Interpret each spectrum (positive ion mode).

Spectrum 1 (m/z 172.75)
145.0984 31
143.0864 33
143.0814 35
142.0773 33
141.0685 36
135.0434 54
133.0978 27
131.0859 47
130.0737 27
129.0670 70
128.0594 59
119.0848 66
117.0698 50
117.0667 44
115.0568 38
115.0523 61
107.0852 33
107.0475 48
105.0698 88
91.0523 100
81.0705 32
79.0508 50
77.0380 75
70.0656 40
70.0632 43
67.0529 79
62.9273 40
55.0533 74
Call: No confident formula. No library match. RT = 9.1 min

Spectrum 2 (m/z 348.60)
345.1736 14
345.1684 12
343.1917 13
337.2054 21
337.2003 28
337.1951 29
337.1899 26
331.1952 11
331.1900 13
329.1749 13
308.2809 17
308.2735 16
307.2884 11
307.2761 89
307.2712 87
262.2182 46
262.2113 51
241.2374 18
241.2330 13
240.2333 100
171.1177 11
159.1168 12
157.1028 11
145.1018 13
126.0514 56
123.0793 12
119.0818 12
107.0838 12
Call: Low-mass fragments fit 119.0818 C4H11N2O2+. No confident formula. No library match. RT = 9.1 min

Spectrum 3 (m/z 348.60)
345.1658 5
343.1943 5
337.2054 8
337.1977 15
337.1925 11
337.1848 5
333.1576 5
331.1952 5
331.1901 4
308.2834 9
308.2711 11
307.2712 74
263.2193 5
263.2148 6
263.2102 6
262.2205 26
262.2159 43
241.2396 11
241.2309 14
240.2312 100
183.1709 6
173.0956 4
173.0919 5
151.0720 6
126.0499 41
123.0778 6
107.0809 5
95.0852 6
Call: Low-mass fragments fit 95.0852 C7H11+. No confident formula. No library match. RT = 9.1 min

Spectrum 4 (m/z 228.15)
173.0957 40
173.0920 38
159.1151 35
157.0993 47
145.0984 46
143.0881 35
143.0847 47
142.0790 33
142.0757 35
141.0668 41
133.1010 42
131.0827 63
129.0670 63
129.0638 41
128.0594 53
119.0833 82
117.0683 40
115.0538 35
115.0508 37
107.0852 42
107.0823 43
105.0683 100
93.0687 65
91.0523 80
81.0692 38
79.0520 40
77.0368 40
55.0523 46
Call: Low-mass fragments fit 133.1010 C10H13+, 107.0852 C8H11+. No confident formula. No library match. RT = 9.1 min

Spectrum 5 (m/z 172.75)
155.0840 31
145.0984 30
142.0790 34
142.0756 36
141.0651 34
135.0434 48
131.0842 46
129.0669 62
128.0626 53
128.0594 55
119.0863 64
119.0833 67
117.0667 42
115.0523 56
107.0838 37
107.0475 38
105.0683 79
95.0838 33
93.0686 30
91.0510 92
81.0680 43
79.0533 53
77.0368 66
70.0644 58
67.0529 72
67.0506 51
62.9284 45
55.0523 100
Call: No confident formula. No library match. RT = 9.1 min

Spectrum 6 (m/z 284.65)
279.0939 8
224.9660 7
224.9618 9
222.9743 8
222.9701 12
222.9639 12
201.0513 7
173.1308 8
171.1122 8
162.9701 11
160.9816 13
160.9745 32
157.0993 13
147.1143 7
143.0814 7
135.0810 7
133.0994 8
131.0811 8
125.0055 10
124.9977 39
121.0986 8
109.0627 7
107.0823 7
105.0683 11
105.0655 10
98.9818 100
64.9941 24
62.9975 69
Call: No confident formula. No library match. RT = 9.1 min

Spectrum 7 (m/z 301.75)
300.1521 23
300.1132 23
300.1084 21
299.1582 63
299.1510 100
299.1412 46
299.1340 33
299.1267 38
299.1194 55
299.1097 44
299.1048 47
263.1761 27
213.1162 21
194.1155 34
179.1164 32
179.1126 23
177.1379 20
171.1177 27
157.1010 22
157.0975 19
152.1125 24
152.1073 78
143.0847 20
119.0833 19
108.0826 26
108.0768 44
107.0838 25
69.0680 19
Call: No confident formula. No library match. RT = 9.1 min

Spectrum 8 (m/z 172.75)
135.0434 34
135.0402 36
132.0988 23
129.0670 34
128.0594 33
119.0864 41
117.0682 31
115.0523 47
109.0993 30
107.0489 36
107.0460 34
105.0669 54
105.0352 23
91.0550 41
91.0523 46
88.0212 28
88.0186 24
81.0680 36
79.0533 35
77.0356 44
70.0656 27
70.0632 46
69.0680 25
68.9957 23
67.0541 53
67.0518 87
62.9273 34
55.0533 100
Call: No confident formula. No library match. RT = 9.1 min

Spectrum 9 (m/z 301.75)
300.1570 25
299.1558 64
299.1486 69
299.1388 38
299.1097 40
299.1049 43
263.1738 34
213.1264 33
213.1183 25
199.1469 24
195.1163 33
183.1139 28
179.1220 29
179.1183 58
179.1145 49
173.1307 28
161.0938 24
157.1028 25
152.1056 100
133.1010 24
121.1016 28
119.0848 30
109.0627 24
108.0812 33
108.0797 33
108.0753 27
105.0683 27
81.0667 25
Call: No confident formula. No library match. RT = 9.1 min

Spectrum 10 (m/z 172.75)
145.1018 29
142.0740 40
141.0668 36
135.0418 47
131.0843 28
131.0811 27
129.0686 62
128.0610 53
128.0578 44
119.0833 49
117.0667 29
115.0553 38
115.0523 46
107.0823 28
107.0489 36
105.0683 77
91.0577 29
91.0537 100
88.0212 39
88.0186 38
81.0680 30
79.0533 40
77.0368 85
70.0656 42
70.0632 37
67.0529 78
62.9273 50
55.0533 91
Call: No confident formula. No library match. RT = 9.1 min

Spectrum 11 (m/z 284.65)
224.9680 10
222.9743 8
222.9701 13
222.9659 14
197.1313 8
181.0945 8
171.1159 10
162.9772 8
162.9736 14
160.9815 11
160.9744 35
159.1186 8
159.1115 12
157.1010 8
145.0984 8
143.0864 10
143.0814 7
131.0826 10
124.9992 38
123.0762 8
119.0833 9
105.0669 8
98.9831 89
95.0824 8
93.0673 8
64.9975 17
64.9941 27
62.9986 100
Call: No confident formula. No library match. RT = 9.1 min

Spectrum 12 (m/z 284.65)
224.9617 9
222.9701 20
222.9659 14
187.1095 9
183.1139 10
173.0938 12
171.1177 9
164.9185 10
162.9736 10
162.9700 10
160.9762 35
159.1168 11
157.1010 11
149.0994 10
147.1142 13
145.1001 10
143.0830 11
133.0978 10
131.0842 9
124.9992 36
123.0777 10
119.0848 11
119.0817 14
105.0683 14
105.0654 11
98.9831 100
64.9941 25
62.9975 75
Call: No confident formula. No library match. RT = 9.1 min

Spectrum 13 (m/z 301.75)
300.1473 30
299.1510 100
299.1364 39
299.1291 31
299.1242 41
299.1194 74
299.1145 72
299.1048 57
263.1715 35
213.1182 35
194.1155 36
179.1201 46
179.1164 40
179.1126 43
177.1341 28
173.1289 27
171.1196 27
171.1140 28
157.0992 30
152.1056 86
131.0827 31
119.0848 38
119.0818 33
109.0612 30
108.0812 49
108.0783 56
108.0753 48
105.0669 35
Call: No confident formula. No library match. RT = 9.1 min

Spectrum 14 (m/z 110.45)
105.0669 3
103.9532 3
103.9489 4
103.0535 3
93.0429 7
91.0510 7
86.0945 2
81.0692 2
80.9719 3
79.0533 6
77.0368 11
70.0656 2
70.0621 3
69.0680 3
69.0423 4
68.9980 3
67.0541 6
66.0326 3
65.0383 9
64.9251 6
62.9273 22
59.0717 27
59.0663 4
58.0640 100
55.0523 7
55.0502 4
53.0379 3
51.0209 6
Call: No confident formula. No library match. RT = 9.1 min

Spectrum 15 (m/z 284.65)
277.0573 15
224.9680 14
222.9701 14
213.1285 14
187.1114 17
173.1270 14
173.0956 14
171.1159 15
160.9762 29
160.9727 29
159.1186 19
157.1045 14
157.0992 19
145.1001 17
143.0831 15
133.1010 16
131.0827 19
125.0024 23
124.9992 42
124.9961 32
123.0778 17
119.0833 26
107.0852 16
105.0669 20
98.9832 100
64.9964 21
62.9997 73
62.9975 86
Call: No confident formula. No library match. RT = 9.1 min

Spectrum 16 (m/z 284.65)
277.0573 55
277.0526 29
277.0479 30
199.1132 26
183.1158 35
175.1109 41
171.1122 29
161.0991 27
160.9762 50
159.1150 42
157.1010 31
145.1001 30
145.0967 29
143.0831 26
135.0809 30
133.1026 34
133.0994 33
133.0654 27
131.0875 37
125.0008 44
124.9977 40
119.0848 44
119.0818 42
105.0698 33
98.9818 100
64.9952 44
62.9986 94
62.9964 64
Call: No confident formula. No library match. RT = 9.1 min

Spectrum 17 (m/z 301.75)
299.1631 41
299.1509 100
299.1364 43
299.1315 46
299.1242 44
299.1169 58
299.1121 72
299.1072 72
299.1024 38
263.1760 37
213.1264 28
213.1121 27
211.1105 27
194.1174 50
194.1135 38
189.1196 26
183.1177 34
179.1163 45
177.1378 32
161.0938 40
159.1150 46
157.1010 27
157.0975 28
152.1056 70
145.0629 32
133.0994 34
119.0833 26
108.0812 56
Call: No confident formula. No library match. RT = 9.1 min

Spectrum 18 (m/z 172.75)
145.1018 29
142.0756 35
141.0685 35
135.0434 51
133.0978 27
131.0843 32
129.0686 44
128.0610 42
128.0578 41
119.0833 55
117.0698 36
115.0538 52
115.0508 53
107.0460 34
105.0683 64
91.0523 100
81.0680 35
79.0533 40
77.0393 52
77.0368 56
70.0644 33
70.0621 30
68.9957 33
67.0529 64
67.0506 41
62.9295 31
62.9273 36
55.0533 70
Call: No confident formula. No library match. RT = 9.1 min

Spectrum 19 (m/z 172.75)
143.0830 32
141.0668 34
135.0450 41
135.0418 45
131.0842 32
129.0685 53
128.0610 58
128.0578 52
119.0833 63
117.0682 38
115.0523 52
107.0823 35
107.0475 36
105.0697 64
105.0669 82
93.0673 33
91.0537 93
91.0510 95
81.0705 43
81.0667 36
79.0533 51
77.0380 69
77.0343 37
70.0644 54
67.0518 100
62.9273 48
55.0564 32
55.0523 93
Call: No confident formula. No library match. RT = 9.1 min

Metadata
Organism listed for the study: Water
Method: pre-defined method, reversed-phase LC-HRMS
Material: drinking water passive sampler extract
Keywords: Network
Repository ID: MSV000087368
